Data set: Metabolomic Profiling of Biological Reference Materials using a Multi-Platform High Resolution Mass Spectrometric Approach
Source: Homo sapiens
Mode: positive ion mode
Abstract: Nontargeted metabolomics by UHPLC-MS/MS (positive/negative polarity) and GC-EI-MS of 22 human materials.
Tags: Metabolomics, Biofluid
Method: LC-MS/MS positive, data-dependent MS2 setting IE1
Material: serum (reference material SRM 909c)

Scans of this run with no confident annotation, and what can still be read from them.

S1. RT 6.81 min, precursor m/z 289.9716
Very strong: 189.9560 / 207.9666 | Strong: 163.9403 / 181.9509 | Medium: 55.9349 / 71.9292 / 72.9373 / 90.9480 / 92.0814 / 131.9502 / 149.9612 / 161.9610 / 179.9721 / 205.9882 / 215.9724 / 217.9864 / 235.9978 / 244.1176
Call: Likely inorganic or metal-containing ion.

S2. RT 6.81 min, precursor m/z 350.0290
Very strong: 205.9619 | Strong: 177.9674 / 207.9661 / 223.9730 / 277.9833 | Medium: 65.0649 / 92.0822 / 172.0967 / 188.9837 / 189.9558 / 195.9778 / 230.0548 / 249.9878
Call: Likely inorganic or metal-containing ion.

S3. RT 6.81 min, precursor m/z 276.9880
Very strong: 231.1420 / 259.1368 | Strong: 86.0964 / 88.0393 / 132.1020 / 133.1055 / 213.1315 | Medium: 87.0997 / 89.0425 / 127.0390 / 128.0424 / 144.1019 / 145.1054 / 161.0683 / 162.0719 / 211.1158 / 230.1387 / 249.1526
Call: No annotation.

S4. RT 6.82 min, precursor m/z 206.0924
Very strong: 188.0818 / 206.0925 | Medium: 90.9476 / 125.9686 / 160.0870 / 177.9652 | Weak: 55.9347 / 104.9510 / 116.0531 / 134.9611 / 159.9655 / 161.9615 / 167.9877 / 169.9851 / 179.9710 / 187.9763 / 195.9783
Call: Tentative composition C10H12N3O2+. The call may need more than this one scan.
Chance of each structure for C10H11N3O2 [M+H]+: 4-(1H-imidazo[4,5-b]pyridin-2-yl)butanoic acid, O=C(O)CCCc1nc2ncccc2[nH]1, p=33% | something else, p=67%
Peak assignments: m/z 160.0870 C9H10N3+ loss of CH2O2 | m/z 188.0818 C10H10N3O+ loss of H2O | m/z 206.0925 C10H12N3O2+ (precursor)

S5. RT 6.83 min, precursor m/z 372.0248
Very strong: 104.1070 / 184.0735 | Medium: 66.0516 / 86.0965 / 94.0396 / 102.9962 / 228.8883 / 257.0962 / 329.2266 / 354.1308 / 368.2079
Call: Small ions: 104.1070 C5H14NO+, 86.0965 C5H12N+.

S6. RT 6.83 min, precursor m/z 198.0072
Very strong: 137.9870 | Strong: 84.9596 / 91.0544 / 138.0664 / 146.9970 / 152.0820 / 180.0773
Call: Precursor loses C2H4O2 to 137.9870.

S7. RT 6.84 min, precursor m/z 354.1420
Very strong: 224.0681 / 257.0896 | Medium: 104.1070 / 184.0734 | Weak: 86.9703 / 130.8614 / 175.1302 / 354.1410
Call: Small ions: 104.1070 C5H14NO+. Candidate ion formulas, none certain: C12H25N3O7P+ (81% of fragment height); C17H21N3NaO4+ (81% of fragment height).

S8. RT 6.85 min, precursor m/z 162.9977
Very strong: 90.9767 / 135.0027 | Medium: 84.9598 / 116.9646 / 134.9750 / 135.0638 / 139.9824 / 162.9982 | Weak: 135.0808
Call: Likely inorganic or metal-containing ion.

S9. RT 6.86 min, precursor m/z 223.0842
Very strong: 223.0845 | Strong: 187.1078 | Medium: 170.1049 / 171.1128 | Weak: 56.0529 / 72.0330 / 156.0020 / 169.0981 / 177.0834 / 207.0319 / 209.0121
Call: Precursor loses HCl to 187.1078. Small ions: 171.1128 C8H15N2O2+.

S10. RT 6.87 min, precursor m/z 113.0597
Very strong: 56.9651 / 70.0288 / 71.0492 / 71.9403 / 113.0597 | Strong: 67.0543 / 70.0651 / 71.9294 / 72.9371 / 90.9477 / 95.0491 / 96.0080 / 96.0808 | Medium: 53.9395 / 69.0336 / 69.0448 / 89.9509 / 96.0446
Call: Precursor loses H2O to 95.0491, C2H2O to 71.0492, CH2O2 to 67.0543. Small ions: 95.0491 C6H7O+, 71.0492 C4H7O+, 70.0288 C3H4NO+, 69.0448 C3H5N2+, 69.0336 C4H5O+, 67.0543 C5H7+.

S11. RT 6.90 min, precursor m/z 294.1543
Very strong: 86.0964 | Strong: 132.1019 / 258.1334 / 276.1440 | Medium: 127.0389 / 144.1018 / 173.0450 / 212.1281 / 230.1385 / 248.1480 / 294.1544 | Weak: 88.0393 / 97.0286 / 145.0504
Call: [M+H]+ of C12H23NO7; a weak lead is CC(C)CC(N)C(=O)OCC(O)C(O)C(O)C(O)C=O or something close to it.
Chance of each structure for C12H23NO7 [M+H]+: CC(C)CC(N)C(=O)OCC(O)C(O)C(O)C(O)C=O, p=55% | CC(C)CC(N)C(=O)OCC1OC(O)C(O)C(O)C1O, p=5% | CC(C)CC(N)C(=O)OC1C(O)OC(CO)C(O)C1O, p=4% | CCC(C)C(N)C(=O)OCC(O)C(O)C(O)C(O)C=O, p=3% | CC(C)CC(N)C(=O)OC(C=O)C(O)C(O)C(O)CO, p=3% | something else, p=30%
Peak assignments: m/z 86.0964 C5H12N+ | m/z 127.0389 C6H7O3+ | m/z 132.1019 C6H14NO2+ | m/z 144.1018 C7H14NO2+ | m/z 212.1281 C11H18NO3+ loss of CH6O4 | m/z 230.1385 C11H20NO4+ loss of CH2O2 + H2O | m/z 258.1334 C12H20NO5+ loss of 2 H2O | m/z 276.1440 C12H22NO6+ loss of H2O | m/z 294.1544 C12H24NO7+ (precursor)

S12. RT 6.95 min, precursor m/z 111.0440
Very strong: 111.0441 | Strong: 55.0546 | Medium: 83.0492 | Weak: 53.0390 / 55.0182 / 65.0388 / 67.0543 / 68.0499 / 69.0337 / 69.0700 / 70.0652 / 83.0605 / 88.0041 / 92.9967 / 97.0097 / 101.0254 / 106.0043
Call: Precursor loses CO to 83.0492, CH2O2 to 65.0388. Small ions: 83.0492 C5H7O+, 69.0337 C4H5O+, 67.0543 C5H7+, 65.0388 C5H5+, 55.0546 C4H7+, 55.0182 C3H3O+, 53.0390 C4H5+.

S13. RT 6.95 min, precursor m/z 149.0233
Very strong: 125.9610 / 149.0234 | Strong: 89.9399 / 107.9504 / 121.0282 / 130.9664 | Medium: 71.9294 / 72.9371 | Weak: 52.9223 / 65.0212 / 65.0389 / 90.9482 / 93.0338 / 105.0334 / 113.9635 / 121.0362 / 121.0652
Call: Likely inorganic or metal-containing ion.

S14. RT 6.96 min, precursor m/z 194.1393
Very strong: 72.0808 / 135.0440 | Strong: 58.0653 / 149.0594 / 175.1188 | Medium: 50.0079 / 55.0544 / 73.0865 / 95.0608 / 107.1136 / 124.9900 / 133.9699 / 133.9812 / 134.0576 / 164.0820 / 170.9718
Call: Small ions: 95.0608 C5H7N2+, 72.0808 C4H10N+, 58.0653 C3H8N+.

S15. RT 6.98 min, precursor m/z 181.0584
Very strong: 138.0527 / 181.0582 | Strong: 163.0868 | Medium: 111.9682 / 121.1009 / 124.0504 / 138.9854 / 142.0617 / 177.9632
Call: Tentative composition C6H10N2NaO3+. This scan alone may not settle the call.
Peak assignments: m/z 138.0527 C5H9NNaO2+ loss of HNCO | m/z 181.0582 C6H10N2NaO3+ (precursor)

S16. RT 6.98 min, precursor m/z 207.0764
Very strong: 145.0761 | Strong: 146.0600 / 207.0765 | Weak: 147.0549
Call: C10H11N2O3+; most likely C10H10N2O3 as [M+H]+. No structure assigned.
Peak assignments: m/z 145.0761 C9H9N2+ loss of CH2O3 | m/z 146.0600 C9H8NO+ loss of CH3NO2 | m/z 207.0765 C10H11N2O3+ (precursor)

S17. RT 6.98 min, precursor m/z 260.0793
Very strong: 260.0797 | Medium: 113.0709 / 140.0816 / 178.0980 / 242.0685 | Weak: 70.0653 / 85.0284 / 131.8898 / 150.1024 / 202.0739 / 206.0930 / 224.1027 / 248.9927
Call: Tentative composition C10H15ClN3O3+.
Peak assignments: m/z 70.0653 C4H8N+ | m/z 85.0284 C4H5O2+ | m/z 113.0709 C5H9N2O+ | m/z 140.0816 C6H10N3O+ | m/z 150.1024 C8H12N3+ | m/z 178.0980 C9H12N3O+ loss of CH3ClO2 | m/z 202.0739 C8H13ClN3O+ loss of C2H2O2 | m/z 206.0930 C10H12N3O2+ loss of H3ClO | m/z 224.1027 C10H14N3O3+ loss of HCl | m/z 242.0685 C10H13ClN3O2+ loss of H2O | m/z 260.0797 C10H15ClN3O3+ (precursor)

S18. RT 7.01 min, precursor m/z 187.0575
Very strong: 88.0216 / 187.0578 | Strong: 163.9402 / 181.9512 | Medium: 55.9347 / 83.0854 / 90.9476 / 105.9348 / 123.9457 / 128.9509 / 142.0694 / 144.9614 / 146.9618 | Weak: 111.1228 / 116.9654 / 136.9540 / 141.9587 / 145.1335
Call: Tentative composition C6H12NaO5+. The call may need more than this one scan.

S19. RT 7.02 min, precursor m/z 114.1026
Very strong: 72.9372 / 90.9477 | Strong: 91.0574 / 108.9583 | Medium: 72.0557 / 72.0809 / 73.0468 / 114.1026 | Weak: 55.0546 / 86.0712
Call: Tentative composition C5H12N3+. Some main peaks are unassigned, so the spectrum may be mixed.

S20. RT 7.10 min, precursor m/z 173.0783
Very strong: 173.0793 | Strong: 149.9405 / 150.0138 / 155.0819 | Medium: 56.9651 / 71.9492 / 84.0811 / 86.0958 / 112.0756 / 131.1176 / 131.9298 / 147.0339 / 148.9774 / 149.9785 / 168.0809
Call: Not annotated.

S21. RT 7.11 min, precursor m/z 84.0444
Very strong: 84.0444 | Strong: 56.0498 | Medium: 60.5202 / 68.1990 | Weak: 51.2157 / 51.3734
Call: C4H6NO+; most likely C4H5NO as [M+H]+. No structure assigned. This scan alone may not settle the call.
Chance of each structure for C4H5NO [M+H]+: 3-methylideneazetidin-2-one, C=C1CNC1=O, p=7% | allyl isocyanate, C=CCN=C=O, p=4% | 3-ethenylaziridin-2-one, C=CC1NC1=O, p=3% | something else, p=86%
Peak assignments: m/z 56.0498 C3H6N+ loss of CO | m/z 84.0444 C4H6NO+ (precursor)

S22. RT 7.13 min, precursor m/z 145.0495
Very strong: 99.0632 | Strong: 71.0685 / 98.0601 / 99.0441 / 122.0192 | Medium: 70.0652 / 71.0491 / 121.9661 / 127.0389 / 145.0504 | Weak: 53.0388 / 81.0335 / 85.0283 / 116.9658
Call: Precursor loses H2O to 127.0389, CH2O2 to 99.0441, C2H2O3 to 71.0491. Small ions: 127.0389 C6H7O3+, 99.0441 C5H7O2+, 71.0491 C4H7O+.

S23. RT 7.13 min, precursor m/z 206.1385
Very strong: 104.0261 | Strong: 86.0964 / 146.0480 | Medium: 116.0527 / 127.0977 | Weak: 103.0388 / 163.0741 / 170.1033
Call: Tentative composition C9H20NO4+.

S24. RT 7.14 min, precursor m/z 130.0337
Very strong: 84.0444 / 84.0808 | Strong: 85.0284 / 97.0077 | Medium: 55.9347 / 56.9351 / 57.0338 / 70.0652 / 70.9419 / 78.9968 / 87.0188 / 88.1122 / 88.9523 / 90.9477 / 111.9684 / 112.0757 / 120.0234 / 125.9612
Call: Small ions: 84.0444 C4H6NO+, 70.0652 C4H8N+, 57.0338 C3H5O+.

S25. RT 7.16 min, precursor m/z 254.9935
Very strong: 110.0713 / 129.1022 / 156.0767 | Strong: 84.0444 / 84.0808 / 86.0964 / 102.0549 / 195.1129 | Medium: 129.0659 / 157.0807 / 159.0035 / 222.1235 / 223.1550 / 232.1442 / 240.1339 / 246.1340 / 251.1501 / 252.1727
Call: Unknown.
